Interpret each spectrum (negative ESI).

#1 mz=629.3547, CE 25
113.0244=0.021 [C5H5O3-] 453.0860=0.016 629.3535=1.000 [C32H53O12- precursor]
Assignment: Ion C32H53O12-, likely [M-H]- of C32H54O12; structure open. This scan alone may not settle the call. (p = 0.75).

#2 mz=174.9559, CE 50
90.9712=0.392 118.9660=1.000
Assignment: Probably not a sample metabolite as such: calcium adduct ion, CaC3H3O6-. This scan alone may not settle the call. (p = 0.87).

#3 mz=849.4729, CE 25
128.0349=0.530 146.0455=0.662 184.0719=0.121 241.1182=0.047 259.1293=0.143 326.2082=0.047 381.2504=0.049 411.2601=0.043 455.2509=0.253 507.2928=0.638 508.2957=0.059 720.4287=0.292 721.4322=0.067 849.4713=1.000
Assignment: Losses from the precursor: C5H7NO3 to 720.4287. By mass alone: 128.0349 C5H6NO3-.

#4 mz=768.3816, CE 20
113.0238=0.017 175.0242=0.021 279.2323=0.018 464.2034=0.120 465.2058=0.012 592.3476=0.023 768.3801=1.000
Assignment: Losses from the precursor: C6H8O6 to 592.3476. By mass alone: 113.0238 C5H5O3-.

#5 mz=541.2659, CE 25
75.0088=0.011 [C2H3O3-] 113.0241=0.034 [C5H5O3-] 167.0211=0.007 541.2627=1.000 [C27H41O11- precursor]
Assignment: Ion formula probably C27H41O11-. (p = 0.67).

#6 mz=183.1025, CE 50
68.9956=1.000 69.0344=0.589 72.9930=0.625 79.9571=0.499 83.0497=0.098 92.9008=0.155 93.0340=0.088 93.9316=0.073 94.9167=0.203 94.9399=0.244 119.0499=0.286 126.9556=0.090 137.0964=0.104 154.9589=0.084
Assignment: Composition C10H15O3-; not identified further. Some main peaks are unassigned, so the spectrum may be mixed.

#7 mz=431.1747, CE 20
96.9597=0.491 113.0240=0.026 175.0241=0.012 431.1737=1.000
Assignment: Formula candidates: C20H31O8S- (score 0.88, explains 100%). If right, neutral C20H32O8S, [M-H]-. Under C20H31O8S-: fragment formulas: 113.0240 C5H5O3-, 96.9597 HO4S-.

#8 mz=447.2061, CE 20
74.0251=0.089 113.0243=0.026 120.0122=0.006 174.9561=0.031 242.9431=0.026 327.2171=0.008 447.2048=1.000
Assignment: By mass alone: 113.0243 C5H5O3-, 74.0251 C2H4NO2-.

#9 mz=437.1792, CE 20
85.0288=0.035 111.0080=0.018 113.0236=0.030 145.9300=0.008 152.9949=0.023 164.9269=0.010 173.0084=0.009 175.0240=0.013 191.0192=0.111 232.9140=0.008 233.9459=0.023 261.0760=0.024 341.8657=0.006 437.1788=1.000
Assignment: By mass alone: 113.0236 C5H5O3-, 111.0080 C5H3O3-, 85.0288 C4H5O2-.

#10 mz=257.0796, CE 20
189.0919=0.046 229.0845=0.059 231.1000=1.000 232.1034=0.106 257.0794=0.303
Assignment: Composition C13H14NaO4-; not identified further. Another ion of the same compound would help confirm this. Some main peaks are unassigned, so the spectrum may be mixed.

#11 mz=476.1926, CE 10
113.0243=0.027 [C5H5O3-] 175.0245=0.027 [C6H7O6-] 432.1925=0.021 476.1918=1.000 [C24H30NO9- precursor]
Assignment: Ion C24H30NO9-, likely [M-H]- of C24H31NO9; structure open. (p = 0.73).
Possible structures for C24H31NO9 [M-H]- (probability): 34% COc1ccc2c3c1OC1C(OC4OC(C(=O)O)C(O)C(O)C4O)CCC4C(C2)N(C)CCC341 | 6% CC(CCc1ccc(OC2OC(C(=O)O)C(O)C(O)C2O)cc1)NCC(O)c1ccc(O)cc1 | 4% CC(CCc1ccc(O)cc1)NCCc1ccc(O)c(OC2OC(C(=O)O)C(O)C(O)C2O)c1 | 56% other

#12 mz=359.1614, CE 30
226.1238=0.032 241.0983=1.000 [C14H13N2O2-] 242.1019=0.126 243.1141=0.029 256.1219=0.073 269.1299=0.024 287.1402=0.107 [C16H19N2O3- (C3H4O2 lost)]
Assignment: Ion C19H23N2O5-, likely [M-H]- of C19H24N2O5; structure open. (p = 0.87).

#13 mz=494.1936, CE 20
256.1210=0.026 257.1291=0.079 [C15H17N2O2-] 300.1112=0.110 [C16H16N2O4-•] 301.1190=1.000 [C16H17N2O4-] 302.1224=0.136 450.2031=0.031 494.1923=0.070 [C26H28N3O7- precursor]
Assignment: Ion formula probably C26H28N3O7-. This scan alone may not settle the call. (p = 0.72).

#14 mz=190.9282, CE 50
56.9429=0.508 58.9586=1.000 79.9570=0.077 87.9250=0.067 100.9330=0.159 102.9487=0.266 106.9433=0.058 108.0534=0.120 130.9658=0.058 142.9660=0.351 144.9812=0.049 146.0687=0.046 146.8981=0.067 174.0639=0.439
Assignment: Reads as inorganic or metal-containing ion. (p = 0.80).

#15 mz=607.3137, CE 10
257.1660=0.088 [C16H21N2O-] 305.1506=1.000 [C16H21N2O4-] 306.1541=0.102 607.3124=0.693 [C33H43N4O7- precursor]
Assignment: Ion C33H43N4O7-, likely [M-H]- of C33H44N4O7; structure open. This scan alone may not settle the call. (p = 0.81).

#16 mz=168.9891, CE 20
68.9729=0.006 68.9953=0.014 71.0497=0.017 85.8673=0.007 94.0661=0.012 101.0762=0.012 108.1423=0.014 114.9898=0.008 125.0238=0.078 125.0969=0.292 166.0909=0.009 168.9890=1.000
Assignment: Ion formula probably C3F7-.

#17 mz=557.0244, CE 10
380.9909=0.110 [C15H9O10S-] 381.9944=0.015 477.0658=0.038 [C21H17O13- (SO3 lost)] 557.0234=1.000 [C21H17O16S- precursor]
Assignment: Ion C21H17O16S-, likely [M-H]- of C21H18O16S; structure open. (p = 0.81).
Possible structures for C21H18O16S [M-H]- (probability): 7% Quercetin 3-glucuronide-3'-sulfate, O=C(O)C1OC(Oc2c(-c3ccc(O)c(OS(=O)(=O)O)c3)oc3cc(O)cc(O)c3c2=O)C(O)C(O)C1O | 3% Quercetin 3-glucuronide-7-sulfate, O=C(O)C1OC(Oc2c(-c3ccc(O)c(O)c3)oc3cc(OS(=O)(=O)O)cc(O)c3c2=O)C(O)C(O)C1O | 90% other

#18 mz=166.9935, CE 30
68.9956=1.000 [CF3- (C2HF3O lost)]
Assignment: Ion formula probably C3HF6O-. (p = 0.63).
Possible structures for C3H2F6O [M-H]- (probability): 20% Desflurane, FC(F)OC(F)C(F)(F)F | 12% Hexafluoro-2-propanol, OC(C(F)(F)F)C(F)(F)F | 68% other

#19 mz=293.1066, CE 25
80.9653=0.794 [HO3S-] 89.0242=0.035 211.1338=1.000 [C12H19O3- (H2O3S lost)] 212.1372=0.116 293.1059=0.129 [C12H21O6S- precursor]
Assignment: Ion formula probably C12H21O6S-. (p = 0.84).

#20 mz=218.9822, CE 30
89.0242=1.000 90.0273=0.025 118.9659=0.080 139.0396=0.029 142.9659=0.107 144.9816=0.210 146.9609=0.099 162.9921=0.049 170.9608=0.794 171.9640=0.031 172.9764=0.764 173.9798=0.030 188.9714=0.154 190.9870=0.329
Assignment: Reads as inorganic or metal-containing ion. (p = 0.80).

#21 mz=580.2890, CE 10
171.1027=0.028 [C9H15O3-] 201.1131=0.025 [C10H17O4-] 521.2145=0.043 [C23H38O11P- (C3H9N lost)] 537.2497=0.025 580.2880=1.000 [C26H47NO11P- precursor]
Assignment: Ion formula probably C26H47NO11P-. This scan alone may not settle the call. (p = 0.75).

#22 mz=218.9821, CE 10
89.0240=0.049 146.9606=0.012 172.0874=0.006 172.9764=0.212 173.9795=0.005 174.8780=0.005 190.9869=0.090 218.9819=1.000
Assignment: Reads as inorganic or metal-containing ion. (p = 0.80).

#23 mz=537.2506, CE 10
253.1340=0.008 [C16H17N2O-] 254.1419=0.024 [C16H18N2O-•] 285.1235=0.006 [C16H17N2O3-] 494.2677=0.016 537.2500=1.000 [C32H33N4O4- precursor]
Assignment: Ion formula probably C32H33N4O4-. Class: Tetrapyrroles and derivatives. (p = 0.87).

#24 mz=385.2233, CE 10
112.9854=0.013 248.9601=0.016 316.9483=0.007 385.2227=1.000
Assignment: Ion formula probably C20H33O7-. This scan alone may not settle the call.

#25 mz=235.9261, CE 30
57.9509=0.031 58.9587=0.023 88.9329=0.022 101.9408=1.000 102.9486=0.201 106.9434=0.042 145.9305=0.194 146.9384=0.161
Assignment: Reads as inorganic or metal-containing ion. (p = 0.80).

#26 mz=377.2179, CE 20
97.0649=0.011 [C6H9O-] 104.9529=0.005 109.0648=0.020 [C7H9O-] 111.0078=0.010 [C5H3O3-] 377.2175=1.000 [C18H33O8- precursor]
Assignment: Ion formula probably C18H33O8-. (p = 0.64).

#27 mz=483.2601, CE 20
113.0241=0.013 [C5H5O3-] 159.1022=0.015 [C8H15O3-] 175.0242=0.007 [C6H7O6-] 483.2593=1.000 [C25H39O9- precursor]
Assignment: Ion C25H39O9-, likely [M-H]- of C25H40O9; structure open. (p = 0.78).

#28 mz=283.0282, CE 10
152.9776=0.007 195.1386=0.019 203.0709=0.060 [C12H11O3- (SO3 lost)] 204.0744=0.005 239.0372=0.005 [C11H11O4S- (CO2 lost)] 239.1182=0.010 239.1290=0.007 283.0279=1.000 [C12H11O6S- precursor]
Assignment: Ion formula probably C12H11O6S-. (p = 0.65).

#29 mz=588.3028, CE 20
112.9857=0.010 113.0247=0.027 [C5H5O3-] 175.0251=0.021 [C6H7O6-] 248.9607=0.012 303.2332=0.027 [C20H31O2-] 304.9143=0.009 394.2596=0.016 [C22H36NO5-] 412.1798=0.015 412.2704=0.056 [C22H38NO6-] 488.2865=0.109 [C24H42NO9-] 489.2891=0.016 528.3080=0.020 570.2911=0.055 [C28H44NO11- (H2O lost)] 588.3019=1.000 [C28H46NO12- precursor]
Assignment: Ion formula probably C28H46NO12-. (p = 0.82).

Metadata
Study organism: Homo sapiens
Title: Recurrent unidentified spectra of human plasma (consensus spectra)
